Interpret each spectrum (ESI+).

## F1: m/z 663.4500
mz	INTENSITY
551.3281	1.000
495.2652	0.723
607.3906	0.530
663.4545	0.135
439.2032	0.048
Likely Tris(2,4-di-tert-butylphenyl)phosphate, CC(C)(C)c1ccc(OP(=O)(Oc2ccc(C(C)(C)C)cc2C(C)(C)C)Oc2ccc(C(C)(C)C)cc2C(C)(C)C)c(C(C)(C)C)c1 (C42H63O4P, [M+H]+). Retention time: 5307 s.
Candidates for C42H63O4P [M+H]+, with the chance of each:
  Tris(2,4-di-tert-butylphenyl)phosphate, CC(C)(C)c1ccc(OP(=O)(Oc2ccc(C(C)(C)C)cc2C(C)(C)C)Oc2ccc(C(C)(C)C)cc2C(C)(C)C)c(C(C)(C)C)c1 0.80
  tris(3,5-ditert-butylphenyl) phosphate, CC(C)(C)c1cc(OP(=O)(Oc2cc(C(C)(C)C)cc(C(C)(C)C)c2)Oc2cc(C(C)(C)C)cc(C(C)(C)C)c2)cc(C(C)(C)C)c1 0.04
  other 0.16
Annotated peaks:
  m/z 663.4545 C42H64O4P+ (precursor)
  m/z 607.3906 C38H56O4P+
  m/z 551.3281 C34H48O4P+
  m/z 495.2652 C30H40O4P+
  m/z 439.2032 C26H32O4P+

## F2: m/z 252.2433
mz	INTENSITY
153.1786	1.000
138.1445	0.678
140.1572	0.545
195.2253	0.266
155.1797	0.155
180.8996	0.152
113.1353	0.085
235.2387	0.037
The ion is C15H30N3+. A better scan would help confirm this. Much of the strong signal is not assigned to this ion. Retention time: 5292 s.

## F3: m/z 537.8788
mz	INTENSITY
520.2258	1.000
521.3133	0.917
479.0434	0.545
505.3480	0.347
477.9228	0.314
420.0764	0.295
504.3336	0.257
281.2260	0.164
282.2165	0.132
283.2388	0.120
Reads as inorganic or metal-containing ion. A better scan would help confirm this. Retention time: 5307 s.

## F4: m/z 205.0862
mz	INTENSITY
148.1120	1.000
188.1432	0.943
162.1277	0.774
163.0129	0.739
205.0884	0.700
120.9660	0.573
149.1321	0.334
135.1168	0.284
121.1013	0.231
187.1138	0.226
Tentative composition C12H13O3+. This spectrum alone may not be enough to confirm it. Retention time: 5345 s.

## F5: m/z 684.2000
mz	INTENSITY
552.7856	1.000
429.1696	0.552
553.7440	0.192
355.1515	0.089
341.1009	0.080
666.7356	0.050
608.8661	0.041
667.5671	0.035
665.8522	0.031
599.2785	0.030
Reads as siloxane background ion. A better scan would help confirm this. Retention time: 5317 s.

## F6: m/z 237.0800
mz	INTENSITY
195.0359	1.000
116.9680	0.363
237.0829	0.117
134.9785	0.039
Reads as calcium adduct ion (CaC8H21O3S+). Retention time: 5299 s.

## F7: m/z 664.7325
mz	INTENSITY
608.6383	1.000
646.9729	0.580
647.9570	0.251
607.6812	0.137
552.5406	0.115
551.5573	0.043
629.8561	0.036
Reads as inorganic or metal-containing ion. Retention time: 5306 s.

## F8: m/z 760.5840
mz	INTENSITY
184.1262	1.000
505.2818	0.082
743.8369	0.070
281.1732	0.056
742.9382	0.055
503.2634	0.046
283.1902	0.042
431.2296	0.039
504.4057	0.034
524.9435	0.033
The ion is C42H83NO8P+. A better scan would help confirm this. Retention time: 5286 s.

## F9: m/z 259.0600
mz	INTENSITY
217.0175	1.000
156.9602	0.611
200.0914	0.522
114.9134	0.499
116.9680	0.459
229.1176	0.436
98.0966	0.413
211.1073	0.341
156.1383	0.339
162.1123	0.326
By mass alone: 98.0966 C6H12N+. Retention time: 5288 s.

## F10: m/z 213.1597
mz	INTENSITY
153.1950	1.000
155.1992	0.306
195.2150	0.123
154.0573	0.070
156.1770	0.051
The ion is C11H21N2O2+. A better scan would help confirm this. Much of the strong signal is not assigned to this ion. Retention time: 5337 s.

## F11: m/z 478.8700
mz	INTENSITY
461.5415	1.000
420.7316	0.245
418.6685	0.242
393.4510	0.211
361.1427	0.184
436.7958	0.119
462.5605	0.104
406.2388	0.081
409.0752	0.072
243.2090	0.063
Reads as inorganic or metal-containing ion. A better scan would help confirm this. Retention time: 5311 s.

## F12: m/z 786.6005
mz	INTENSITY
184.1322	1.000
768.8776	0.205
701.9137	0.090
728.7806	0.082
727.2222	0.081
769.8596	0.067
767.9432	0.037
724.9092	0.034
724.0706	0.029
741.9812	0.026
Tentative composition C44H85NO8P+. Retention time: 5339 s.
Annotated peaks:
  m/z 184.1322 C10H18NO2+

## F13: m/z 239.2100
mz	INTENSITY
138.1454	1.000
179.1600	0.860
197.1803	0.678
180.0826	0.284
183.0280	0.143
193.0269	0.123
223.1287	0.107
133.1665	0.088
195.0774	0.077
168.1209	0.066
The ion is C14H27N2O+. A better scan would help confirm this. Much of the strong signal is not assigned to this ion. Retention time: 5346 s.

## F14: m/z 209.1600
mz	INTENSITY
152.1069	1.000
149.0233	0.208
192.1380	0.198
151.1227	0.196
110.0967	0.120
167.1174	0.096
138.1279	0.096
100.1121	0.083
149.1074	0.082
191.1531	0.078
No annotation. Retention time: 5290 s.

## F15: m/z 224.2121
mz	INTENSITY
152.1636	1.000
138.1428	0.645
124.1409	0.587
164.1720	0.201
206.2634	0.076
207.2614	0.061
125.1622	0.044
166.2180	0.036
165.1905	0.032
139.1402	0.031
The ion is C13H26N3+. A better scan would help confirm this. Much of the strong signal is not assigned to this ion. Retention time: 5331 s.

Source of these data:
Species: Homo sapiens
Acquired on: LTQ Orbitrap Velos
Treatment: mock infection
Material: primary human airway epithelial cells
Method: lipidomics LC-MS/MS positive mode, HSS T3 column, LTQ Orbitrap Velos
Time: 24 h
Study: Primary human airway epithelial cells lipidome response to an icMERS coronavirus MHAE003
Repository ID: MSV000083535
